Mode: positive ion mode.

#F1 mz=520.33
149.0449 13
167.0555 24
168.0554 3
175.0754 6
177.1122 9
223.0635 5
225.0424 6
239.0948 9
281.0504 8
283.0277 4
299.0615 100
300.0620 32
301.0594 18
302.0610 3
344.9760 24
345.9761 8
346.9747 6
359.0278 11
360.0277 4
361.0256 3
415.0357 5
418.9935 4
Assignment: Reads as siloxane background ion. RT 5.1 min.

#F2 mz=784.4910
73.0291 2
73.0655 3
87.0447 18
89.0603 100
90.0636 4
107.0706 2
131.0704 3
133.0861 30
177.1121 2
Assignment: Low-mass fragments fit 133.0861 C6H13O3+, 89.0603 C4H9O2+, 87.0447 C4H7O2+. Often a marker: 133.0861 (polyethylene glycol unit), 89.0603 (polyethylene glycol unit); isomers are possible. RT 5.1 min.

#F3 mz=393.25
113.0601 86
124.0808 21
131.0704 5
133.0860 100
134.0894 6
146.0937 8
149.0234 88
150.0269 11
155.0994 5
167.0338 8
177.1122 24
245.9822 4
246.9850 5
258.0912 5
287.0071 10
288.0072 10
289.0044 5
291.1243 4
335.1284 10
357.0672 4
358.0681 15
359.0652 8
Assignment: Low-mass fragments fit 131.0704 C6H11O3+, 113.0601 C6H9O2+. RT 5.1 min.

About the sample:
Source: Theonella swinhoei
Instrument: Q Exactive
Preparation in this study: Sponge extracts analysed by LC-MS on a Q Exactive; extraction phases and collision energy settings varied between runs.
Study: Theonella swinhoei (white chemotype)
